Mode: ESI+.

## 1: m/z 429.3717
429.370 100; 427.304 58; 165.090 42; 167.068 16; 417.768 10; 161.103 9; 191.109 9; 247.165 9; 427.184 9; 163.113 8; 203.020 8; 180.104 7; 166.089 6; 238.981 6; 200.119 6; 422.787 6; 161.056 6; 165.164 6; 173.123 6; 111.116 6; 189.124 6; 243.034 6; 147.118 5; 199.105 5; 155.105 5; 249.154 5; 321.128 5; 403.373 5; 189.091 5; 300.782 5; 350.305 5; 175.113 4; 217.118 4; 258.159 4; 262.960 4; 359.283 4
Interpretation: Ion formula probably C29H49O2+. tR 777 s.

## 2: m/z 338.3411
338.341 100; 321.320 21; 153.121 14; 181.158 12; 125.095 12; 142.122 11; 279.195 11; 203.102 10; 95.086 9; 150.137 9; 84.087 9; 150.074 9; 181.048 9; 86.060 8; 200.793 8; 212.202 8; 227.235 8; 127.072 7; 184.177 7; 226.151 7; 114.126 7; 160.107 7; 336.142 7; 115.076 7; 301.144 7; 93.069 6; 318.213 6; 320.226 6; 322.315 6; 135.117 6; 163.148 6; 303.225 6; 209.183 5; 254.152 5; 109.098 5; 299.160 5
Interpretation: Ion formula probably C22H44NO+. tR 755 s.

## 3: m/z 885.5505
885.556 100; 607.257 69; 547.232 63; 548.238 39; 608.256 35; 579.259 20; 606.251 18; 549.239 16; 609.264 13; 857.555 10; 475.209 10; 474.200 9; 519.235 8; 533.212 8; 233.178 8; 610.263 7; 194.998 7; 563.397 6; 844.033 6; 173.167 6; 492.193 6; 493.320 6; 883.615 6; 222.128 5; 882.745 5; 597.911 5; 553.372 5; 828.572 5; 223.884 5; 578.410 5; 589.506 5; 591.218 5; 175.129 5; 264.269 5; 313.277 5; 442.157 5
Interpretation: C55H73N4O6+; most likely C55H72N4O6 as [M+H]+. No structure assigned. Likely class: Tetrapyrroles and derivatives. Estimated probability 0.84. tR 757 s.
Peak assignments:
222.128 = C16H16N+
264.269 = C18H34N+
474.200 = C27H28N3O5+
492.193 = C30H26N3O4+
547.232 = C33H31N4O4+
548.238 = C35H34NO5+
553.372 = C32H49N4O4+
578.410 = C39H52N3O+
579.259 = C34H35N4O5+
591.218 = C34H31N4O6+
607.257 = C35H35N4O6+
857.555 = C54H73N4O5+ (CO lost)
885.556 = C55H73N4O6+ (precursor)
Structure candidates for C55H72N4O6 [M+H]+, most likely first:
30% C=CC1=C(C)C2=NC1=CC1=NC(=C(CC)C1=CO)C=c1[nH]c3c(c1C)C(=O)C(C(=O)OC)C=3C1=NC(=C2)C(C)C1CCC(=O)OCC=C(C)CCCC(C)CCCC(C)CCCC(C)C
7% C=CC1=C(C)C2=NC1=CC1=NC(=CC3=NC4=C(C5=NC(=C2)C(C)C5CCC(=O)OCC=C(C)CCCC(C)CCCC(C)CCCC(C)C)C(O)(C(=O)OC)C(=O)C4=C3C)C(CC)=C1C
4% C=CC1=C2C=C3N=C(C=c4[nH]c5c(c4C)C(=O)C(C(=O)OC)C=5C4=NC(=CC(=N2)C1=CO)C(C)C4CCC(=O)OCC=C(C)CCCC(C)CCCC(C)CCCC(C)C)C(CC)=C3C
59% not listed

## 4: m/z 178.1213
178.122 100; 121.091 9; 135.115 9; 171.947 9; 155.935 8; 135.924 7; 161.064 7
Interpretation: Ion formula probably C11H16NO+. This scan alone may not settle the call. tR 750 s.

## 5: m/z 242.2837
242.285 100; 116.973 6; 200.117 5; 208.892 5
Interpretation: Ion formula probably C16H36N+. tR 758 s.

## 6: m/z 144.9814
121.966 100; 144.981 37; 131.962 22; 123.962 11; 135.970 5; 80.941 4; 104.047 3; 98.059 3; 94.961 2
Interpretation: Likely inorganic or metal-containing ion. Estimated probability 0.80. tR 775 s.

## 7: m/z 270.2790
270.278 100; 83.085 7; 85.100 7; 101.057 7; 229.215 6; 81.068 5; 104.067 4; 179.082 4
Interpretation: Ion formula probably C17H36NO+. tR 747 s.

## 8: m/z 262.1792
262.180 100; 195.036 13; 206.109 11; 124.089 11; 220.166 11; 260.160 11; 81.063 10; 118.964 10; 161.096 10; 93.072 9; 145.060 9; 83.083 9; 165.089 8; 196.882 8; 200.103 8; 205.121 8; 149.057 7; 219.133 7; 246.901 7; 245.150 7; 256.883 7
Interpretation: Ion formula probably C16H24NO2+. This scan alone may not settle the call. tR 760 s.

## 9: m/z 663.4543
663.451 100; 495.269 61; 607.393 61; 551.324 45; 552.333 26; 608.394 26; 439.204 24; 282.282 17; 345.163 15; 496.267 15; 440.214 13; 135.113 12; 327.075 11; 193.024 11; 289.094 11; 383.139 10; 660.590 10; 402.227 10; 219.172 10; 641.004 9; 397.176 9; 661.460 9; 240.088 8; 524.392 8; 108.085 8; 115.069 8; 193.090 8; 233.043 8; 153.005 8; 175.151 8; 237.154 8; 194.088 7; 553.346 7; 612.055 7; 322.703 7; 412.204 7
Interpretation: Tentatively Tris(2,4-di-tert-butylphenyl)phosphate, CC(C)(C)c1ccc(OP(=O)(Oc2ccc(C(C)(C)C)cc2C(C)(C)C)Oc2ccc(C(C)(C)C)cc2C(C)(C)C)c(C(C)(C)C)c1 (C42H63O4P, [M+H]+). tR 788 s.

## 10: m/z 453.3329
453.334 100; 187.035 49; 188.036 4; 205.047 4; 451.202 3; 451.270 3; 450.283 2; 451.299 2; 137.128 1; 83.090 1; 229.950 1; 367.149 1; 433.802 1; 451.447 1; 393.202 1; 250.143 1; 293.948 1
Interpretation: Ion formula probably C28H46NaO3+. Another ion of the same compound would help confirm this. Estimated probability 0.79. tR 773 s.
Peak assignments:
187.035 = C9H8NaO3+
453.334 = C28H46NaO3+ (precursor)

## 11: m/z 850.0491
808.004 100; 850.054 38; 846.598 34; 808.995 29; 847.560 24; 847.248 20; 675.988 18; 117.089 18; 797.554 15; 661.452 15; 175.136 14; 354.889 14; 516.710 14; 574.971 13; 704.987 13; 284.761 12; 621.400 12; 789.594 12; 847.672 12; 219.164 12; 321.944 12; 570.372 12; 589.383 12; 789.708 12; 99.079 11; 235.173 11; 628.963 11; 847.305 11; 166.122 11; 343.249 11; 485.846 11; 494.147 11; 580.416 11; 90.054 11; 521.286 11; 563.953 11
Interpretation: Neutral losses: C3H6 to 808.004. No formula scored well. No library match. tR 771 s.

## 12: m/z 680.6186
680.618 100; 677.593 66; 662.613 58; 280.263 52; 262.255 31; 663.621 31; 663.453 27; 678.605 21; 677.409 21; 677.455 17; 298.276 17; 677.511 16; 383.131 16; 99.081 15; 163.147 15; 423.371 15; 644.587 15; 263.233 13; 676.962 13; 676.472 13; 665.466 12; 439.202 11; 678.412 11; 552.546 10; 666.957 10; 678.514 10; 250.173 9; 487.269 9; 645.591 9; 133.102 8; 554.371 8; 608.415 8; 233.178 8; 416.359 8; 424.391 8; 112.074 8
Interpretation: Ion formula probably C42H82NO5+. tR 748 s.

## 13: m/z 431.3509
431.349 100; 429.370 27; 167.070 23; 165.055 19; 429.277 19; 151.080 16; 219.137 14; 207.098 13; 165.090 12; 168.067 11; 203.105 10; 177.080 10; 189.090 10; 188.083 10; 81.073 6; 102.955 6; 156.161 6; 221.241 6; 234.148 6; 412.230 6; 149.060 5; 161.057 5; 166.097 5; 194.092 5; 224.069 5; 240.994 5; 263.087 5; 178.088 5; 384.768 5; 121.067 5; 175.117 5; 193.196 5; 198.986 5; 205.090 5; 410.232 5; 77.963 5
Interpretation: Ion formula probably C28H47O3+. This scan alone may not settle the call. tR 770 s.

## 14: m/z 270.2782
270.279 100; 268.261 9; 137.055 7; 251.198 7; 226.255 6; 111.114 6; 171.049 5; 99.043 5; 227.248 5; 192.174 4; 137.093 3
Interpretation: Ion formula probably C17H36NO+. This scan alone may not settle the call. tR 780 s.

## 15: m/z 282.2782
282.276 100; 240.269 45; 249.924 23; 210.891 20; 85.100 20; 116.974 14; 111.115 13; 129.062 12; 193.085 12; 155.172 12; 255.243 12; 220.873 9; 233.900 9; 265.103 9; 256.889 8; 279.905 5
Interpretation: C18H36NO+; most likely C18H35NO as [M+H]+. No structure assigned. tR 766 s.

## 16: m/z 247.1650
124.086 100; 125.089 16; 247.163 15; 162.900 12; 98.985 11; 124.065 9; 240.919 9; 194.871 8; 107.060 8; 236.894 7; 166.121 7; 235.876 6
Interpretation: Ion formula probably C12H19N6+. This scan alone may not settle the call. Estimated probability 0.87. tR 772 s.
Peak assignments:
107.060 = C6H7N2+
124.086 = C6H10N3+
247.163 = C12H19N6+ (precursor)

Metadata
Instrument: maXis
Study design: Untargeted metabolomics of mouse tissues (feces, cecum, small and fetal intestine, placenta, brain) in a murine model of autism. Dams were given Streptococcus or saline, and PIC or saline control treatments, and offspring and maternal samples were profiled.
Sample metadata: run type: blank
Study: CalTech murine model autism study
MassIVE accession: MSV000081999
